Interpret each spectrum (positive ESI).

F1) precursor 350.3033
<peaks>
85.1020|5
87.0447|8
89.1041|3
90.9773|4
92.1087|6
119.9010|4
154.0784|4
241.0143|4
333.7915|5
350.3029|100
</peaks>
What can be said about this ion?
Best ion formula, uncertain: C20H41NNaO2+. Another ion of the same compound would help confirm this. tR 52 s.

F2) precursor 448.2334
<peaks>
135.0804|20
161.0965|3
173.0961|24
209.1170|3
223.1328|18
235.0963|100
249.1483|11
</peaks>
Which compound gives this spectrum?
Best ion formula, uncertain: C24H34NO7+. tR 53 s.

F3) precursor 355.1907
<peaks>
79.0549|3
81.0704|4
97.0650|4
99.0810|8 <C6H11O+>
107.0860|5 <C8H11+>
115.0756|11 <C6H11O2+>
135.0805|11 <C9H11O+>
140.1429|6
145.0647|3
161.0960|8 <C11H13O+>
173.0961|100 <C12H13O+>
223.1329|4
231.1586|5
</peaks>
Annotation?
Ion C22H27O4+, likely [M+H]+ of C22H26O4; structure open. Confidence 0.73. tR 55 s.
Possible structures for C22H26O4 [M+H]+ (probability): C#CCOc1ccc(C(C)(C)c2ccc(OCC(O)COC)cc2)cc1 (in silico): 17%; none of these: 83%

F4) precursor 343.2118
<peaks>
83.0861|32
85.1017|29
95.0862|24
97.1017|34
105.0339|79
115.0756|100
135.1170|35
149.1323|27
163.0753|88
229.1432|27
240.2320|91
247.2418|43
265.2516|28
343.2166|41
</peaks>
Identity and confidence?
Small ions: 135.1170 C10H15+, 115.0756 C6H11O2+, 97.1017 C7H13+, 95.0862 C7H11+, 85.1017 C6H13+, 83.0861 C6H11+. tR 56 s.

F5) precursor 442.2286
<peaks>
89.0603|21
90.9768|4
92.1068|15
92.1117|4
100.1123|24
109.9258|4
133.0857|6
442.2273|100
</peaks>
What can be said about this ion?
Small ions: 100.1123 C6H14N+, 89.0603 C4H9O2+. Possible markers: 89.0603 (polyethylene glycol unit). tR 58 s.

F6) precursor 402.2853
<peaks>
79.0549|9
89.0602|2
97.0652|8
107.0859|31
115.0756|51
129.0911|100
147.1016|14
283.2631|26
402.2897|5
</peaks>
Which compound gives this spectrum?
Ranked ion formulas (unconfirmed): C21H40NO6+ (75% of fragment height). Assuming C21H40NO6+: fragments: 147.1016 C7H15O3+, 129.0911 C7H13O2+, 115.0756 C6H11O2+, 107.0859 C8H11+, 97.0652 C6H9O+, 79.0549 C6H7+. tR 58 s.

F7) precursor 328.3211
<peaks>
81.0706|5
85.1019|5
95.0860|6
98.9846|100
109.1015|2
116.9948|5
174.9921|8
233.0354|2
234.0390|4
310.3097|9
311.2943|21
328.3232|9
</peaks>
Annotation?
Best ion formula, uncertain: C20H42NO2+. The call may need more than this one scan. Some main peaks are unassigned, so the spectrum may be mixed. tR 62 s.

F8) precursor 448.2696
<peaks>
89.0602|5
92.1076|6
135.0804|100 <C9H11O+>
161.0960|9 <C11H13O+>
173.0958|12 <C12H13O+>
175.1116|8 <C12H15O+>
191.1065|6 <C12H15O2+>
209.1171|23 <C12H17O3+>
223.1326|95
235.0960|5
249.1482|34
</peaks>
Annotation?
[M+NH4]+ of C25H34O6; best candidate, uncertain: C=CCOCC(O)COc1ccc(C(C)(C)c2ccc(OCC(O)COC)cc2)cc1. Confidence 0.62. tR 63 s.
Possible structures for C25H34O6 [M+NH4]+ (probability): C=CCOCC(O)COc1ccc(C(C)(C)c2ccc(OCC(O)COC)cc2)cc1: 62%; none of these: 38%

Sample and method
Source: Homo sapiens
Instrument: Exactive (Thermo Scientific)
Preparation in this study: Lipids extracted from cells, resuspended in chloroform/methanol 2:1; Ultimate 3000 UHPLC, Accucore C18 reverse phase column, Q Exactive Orbitrap, positive ESI, m/z 250-1800.
Sample metadata: extract: chloroform/methanol; material: hepatoma cells; treatment: untreated control; strain: HepG2
Project: MetaboLights MTBLS582 - GNPS Global Analyses of Selective Insulin Resistance in Hepatocytes due to Palmitate Lipotoxicity
Tags: Homo sapiens
